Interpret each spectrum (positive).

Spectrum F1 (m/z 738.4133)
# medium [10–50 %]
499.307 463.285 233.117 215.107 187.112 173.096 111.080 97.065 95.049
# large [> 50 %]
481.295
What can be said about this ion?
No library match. No confident formula. By mass alone: 111.080 C7H11O+, 97.065 C6H9O+, 95.049 C6H7O+. RT 223 s.

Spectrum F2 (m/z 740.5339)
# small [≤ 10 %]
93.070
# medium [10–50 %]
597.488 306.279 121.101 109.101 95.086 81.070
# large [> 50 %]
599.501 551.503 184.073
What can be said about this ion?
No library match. No confident formula. By mass alone: 121.101 C9H13+, 109.101 C8H13+, 95.086 C7H11+, 93.070 C7H9+, 81.070 C6H9+. RT 331 s.

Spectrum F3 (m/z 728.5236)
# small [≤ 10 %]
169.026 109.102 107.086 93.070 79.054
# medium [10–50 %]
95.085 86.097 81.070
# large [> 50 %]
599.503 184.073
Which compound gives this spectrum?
Ion formula probably C40H75NO8P+. Estimated probability 0.58. RT 314 s.

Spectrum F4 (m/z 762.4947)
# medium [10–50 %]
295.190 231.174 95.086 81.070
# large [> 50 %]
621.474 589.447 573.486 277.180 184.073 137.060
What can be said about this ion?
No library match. No confident formula. Neutral losses: C2H8NO4P to 621.474. By mass alone: 95.086 C7H11+, 81.070 C6H9+. RT 304 s.

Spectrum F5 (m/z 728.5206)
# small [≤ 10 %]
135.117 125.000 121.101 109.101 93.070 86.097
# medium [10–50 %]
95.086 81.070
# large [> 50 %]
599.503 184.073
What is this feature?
Ion formula probably C38H76NNaO8P+. This ion alone may not settle the call. Estimated probability 0.75. RT 320 s.

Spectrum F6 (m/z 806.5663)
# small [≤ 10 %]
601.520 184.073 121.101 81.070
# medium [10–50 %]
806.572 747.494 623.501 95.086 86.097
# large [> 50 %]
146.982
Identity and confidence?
Fragments: 146.982 C2H5NaO4P+, 86.097 C5H12N+. Ion C44H82NNaO8P+, likely [M+Na]+ of C44H82NO8P; structure open. Likely class: Glycerophospholipids. Estimated probability 0.81. RT 323 s.

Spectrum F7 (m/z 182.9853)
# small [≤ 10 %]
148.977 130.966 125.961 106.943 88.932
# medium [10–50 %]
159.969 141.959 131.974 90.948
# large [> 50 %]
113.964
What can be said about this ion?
Likely inorganic or metal-containing ion. Estimated probability 0.80. RT 304 s.

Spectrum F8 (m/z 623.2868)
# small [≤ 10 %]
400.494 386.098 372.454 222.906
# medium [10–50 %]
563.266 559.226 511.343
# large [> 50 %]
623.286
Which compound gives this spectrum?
Ion C36H39N4O6+, likely [M+H]+ of C36H38N4O6; structure open. Likely class: Tetrapyrroles and derivatives. Estimated probability 0.79. RT 330 s.
Ranked candidates for C36H38N4O6 [M+H]+: C=Cc1c(C)c2cc3nc(cc4nc(cc5[nH]c(cc1[nH]2)c(C)c5CCC(=O)O)C(CCC(=O)O)=C4C)C(C)=C3C(C)OC(C)=O 0.07; C=Cc1c(C)c2cc3nc(c(CC(=O)OC)c4nc(cc5[nH]c(cc1[nH]2)c(C)c5CC)C(C)=C4C(=O)OC)C(CCC(=O)O)=C3C 0.05; C=Cc1c(C)c2cc3nc(cc4nc(cc5[nH]c(cc1[nH]2)c(C)c5C(C)OC(C)=O)C(C)=C4CCC(=O)O)C(CCC(=O)O)=C3C 0.04; none of these 0.84

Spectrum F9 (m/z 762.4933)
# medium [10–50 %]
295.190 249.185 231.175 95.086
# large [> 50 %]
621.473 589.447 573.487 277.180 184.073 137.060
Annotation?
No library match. No confident formula. Neutral losses: C2H8NO4P to 621.473. By mass alone: 95.086 C7H11+. RT 313 s.

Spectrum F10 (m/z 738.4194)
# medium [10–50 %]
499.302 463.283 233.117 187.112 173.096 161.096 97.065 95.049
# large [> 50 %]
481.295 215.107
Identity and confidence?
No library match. Candidate ion formulas, none certain: C35H65NO13P+ 0.24. By mass alone: 97.065 C6H9O+, 95.049 C6H7O+. RT 223 s.

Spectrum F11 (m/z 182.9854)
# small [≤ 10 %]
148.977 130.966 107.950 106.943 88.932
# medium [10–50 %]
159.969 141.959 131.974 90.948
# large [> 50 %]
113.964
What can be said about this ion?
Likely inorganic or metal-containing ion. Estimated probability 0.80. RT 277 s.

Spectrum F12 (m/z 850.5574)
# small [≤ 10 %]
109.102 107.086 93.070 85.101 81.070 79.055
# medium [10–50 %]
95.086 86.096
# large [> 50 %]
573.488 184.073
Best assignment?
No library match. No confident formula. By mass alone: 109.102 C8H13+, 107.086 C8H11+, 95.086 C7H11+, 93.070 C7H9+, 86.096 C5H12N+, 81.070 C6H9+. RT 329 s.

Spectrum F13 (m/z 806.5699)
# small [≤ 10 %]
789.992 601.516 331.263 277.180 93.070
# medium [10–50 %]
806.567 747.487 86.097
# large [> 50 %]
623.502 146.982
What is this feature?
Fragments: 601.516 C37H70NaO4+, 146.982 C2H5NaO4P+, 86.097 C5H12N+. Ion formula probably C44H82NNaO8P+. Estimated probability 0.63. RT 315 s.

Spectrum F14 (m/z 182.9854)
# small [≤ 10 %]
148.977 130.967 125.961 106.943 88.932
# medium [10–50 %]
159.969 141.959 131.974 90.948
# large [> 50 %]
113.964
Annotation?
Likely inorganic or metal-containing ion. Estimated probability 0.80. RT 282 s.

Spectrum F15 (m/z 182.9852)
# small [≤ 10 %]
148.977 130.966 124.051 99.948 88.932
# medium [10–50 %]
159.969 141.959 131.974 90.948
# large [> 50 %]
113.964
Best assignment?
Likely inorganic or metal-containing ion. Estimated probability 0.80. RT 327 s.

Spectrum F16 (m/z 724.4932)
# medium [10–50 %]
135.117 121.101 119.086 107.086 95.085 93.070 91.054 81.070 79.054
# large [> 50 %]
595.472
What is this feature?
Ion formula probably C38H72NNaO8P+. This ion alone may not settle the call. Estimated probability 0.89. RT 313 s.

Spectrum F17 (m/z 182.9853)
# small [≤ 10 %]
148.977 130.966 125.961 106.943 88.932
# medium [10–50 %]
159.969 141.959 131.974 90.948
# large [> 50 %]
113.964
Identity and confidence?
Likely inorganic or metal-containing ion. Estimated probability 0.80. RT 315 s.

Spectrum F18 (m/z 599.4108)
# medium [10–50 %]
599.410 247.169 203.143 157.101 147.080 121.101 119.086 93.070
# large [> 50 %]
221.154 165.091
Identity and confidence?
Assigned ions: 221.154 C14H21O2+, 203.143 C14H19O+, 165.091 C10H13O2+. Ion formula probably C40H55O4+. Estimated probability 0.81. RT 320 s.

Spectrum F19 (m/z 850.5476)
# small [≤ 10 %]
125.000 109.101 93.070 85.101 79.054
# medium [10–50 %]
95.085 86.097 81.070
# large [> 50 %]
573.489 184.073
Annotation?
Composition C43H81NO13P+; not identified further. Likely class: Glycerophospholipids. This scan alone may not settle the call. Estimated probability 0.91. RT 323 s.

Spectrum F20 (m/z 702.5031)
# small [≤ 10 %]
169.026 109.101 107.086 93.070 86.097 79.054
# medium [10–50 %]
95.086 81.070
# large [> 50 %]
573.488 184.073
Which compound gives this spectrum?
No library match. No confident formula. By mass alone: 109.101 C8H13+, 107.086 C8H11+, 95.086 C7H11+, 93.070 C7H9+, 86.097 C5H12N+, 81.070 C6H9+, 79.054 C6H7+. RT 318 s.

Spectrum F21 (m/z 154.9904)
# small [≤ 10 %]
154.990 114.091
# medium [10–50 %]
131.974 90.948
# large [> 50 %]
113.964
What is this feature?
Likely inorganic or metal-containing ion. Estimated probability 0.80. RT 292 s.

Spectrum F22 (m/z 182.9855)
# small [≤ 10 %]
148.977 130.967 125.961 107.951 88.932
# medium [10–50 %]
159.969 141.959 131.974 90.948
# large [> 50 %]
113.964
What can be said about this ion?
Likely inorganic or metal-containing ion. Estimated probability 0.80. RT 287 s.

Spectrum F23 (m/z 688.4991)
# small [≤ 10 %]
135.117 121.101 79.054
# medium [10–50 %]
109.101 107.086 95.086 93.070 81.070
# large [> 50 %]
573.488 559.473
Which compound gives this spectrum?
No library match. No confident formula. By mass alone: 135.117 C10H15+, 121.101 C9H13+, 109.101 C8H13+, 107.086 C8H11+, 95.086 C7H11+, 93.070 C7H9+, 81.070 C6H9+, 79.054 C6H7+. RT 314 s.

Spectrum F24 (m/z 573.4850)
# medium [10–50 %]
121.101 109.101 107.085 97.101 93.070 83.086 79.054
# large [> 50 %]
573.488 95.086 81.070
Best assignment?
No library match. No confident formula. By mass alone: 121.101 C9H13+, 107.085 C8H11+, 97.101 C7H13+, 95.086 C7H11+, 93.070 C7H9+, 83.086 C6H11+, 81.070 C6H9+, 79.054 C6H7+. RT 306 s.

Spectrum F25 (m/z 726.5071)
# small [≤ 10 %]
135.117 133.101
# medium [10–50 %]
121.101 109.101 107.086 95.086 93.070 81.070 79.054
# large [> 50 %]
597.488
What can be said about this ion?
Fragment formulas: 95.086 C7H11+, 93.070 C7H9+, 81.070 C6H9+. [M+NH4]+ of C40H69O8P; a weak lead is CCC=CCC=CCC=CCCCCCCCC(=O)OC(COC(=O)CCCCCCCC=CCC=CCCCCC)COP(=O)(O)OC or something close to it. Likely class: Glycerophospholipids. Estimated probability 0.66. RT 329 s.
Ranked candidates for C40H69O8P [M+NH4]+: CCC=CCC=CCC=CCCCCCCCC(=O)OC(COC(=O)CCCCCCCC=CCC=CCCCCC)COP(=O)(O)OC 0.66; CCC=CCC=CCC=CCCCCCCCCCC(=O)OC(COC(=O)CCCCCCCC=CCC=CCCC)COP(=O)(O)OC 0.04; none of these 0.30

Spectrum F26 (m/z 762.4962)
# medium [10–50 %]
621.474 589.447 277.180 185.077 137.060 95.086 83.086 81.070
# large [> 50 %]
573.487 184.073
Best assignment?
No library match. No confident formula. By mass alone: 95.086 C7H11+, 83.086 C6H11+, 81.070 C6H9+. RT 317 s.

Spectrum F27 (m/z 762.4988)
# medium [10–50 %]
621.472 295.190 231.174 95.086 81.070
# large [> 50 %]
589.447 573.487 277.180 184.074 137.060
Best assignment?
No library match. No confident formula. By mass alone: 95.086 C7H11+, 81.070 C6H9+. RT 303 s.

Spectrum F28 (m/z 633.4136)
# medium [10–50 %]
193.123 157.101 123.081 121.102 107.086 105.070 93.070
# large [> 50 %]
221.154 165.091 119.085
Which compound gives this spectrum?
Ion formula probably C40H57O6+. This scan alone may not settle the call. Estimated probability 0.76. RT 322 s.

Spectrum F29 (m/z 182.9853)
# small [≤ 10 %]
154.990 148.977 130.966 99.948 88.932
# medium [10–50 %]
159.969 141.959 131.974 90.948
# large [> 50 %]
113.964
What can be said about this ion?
Likely inorganic or metal-containing ion. Estimated probability 0.80. RT 309 s.

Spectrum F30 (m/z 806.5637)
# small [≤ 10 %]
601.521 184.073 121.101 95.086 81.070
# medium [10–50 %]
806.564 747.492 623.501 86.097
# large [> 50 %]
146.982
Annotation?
Fragments: 747.492 C41H73NaO8P+, 601.521 C39H69O4+, 146.982 C2H5NaO4P+, 95.086 C7H11+, 86.097 C5H12N+, 81.070 C6H9+. Ion C44H82NNaO8P+, likely [M+Na]+ of C44H82NO8P; structure open. Likely class: Glycerophospholipids. Estimated probability 0.81. RT 320 s.

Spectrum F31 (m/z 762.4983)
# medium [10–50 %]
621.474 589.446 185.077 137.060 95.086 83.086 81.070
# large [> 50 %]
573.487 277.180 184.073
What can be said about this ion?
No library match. No confident formula. By mass alone: 95.086 C7H11+, 83.086 C6H11+, 81.070 C6H9+. RT 316 s.

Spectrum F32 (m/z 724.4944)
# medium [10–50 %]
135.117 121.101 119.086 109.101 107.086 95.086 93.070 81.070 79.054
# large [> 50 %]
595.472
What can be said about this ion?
Fragment formulas: 95.086 C7H11+, 93.070 C7H9+, 81.070 C6H9+. Likely CCC=CCC=CCC=CCCCCCCCC(=O)OCC(COP(=O)(O)OC)OC(=O)CCCCCCCC=CCC=CCC=CCC or a close isomer (C40H67O8P, [M+NH4]+). Estimated probability 0.81. RT 321 s.
Ranked candidates for C40H67O8P [M+NH4]+: CCC=CCC=CCC=CCCCCCCCC(=O)OCC(COP(=O)(O)OC)OC(=O)CCCCCCCC=CCC=CCC=CCC 0.81; none of these 0.19

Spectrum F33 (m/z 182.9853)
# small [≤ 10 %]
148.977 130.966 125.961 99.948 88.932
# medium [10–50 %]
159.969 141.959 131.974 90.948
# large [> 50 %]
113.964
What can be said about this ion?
Likely inorganic or metal-containing ion. Estimated probability 0.80. RT 293 s.

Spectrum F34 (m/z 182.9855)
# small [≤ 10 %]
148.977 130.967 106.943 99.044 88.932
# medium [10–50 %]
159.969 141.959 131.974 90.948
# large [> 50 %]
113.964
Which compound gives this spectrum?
Likely inorganic or metal-containing ion. Estimated probability 0.80. RT 266 s.

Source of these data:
Sample origin: Cucumis melo
Acquired on: Q Exactive
Material: leaf 2
Treatment: uninoculated control
Project: bacterized plants
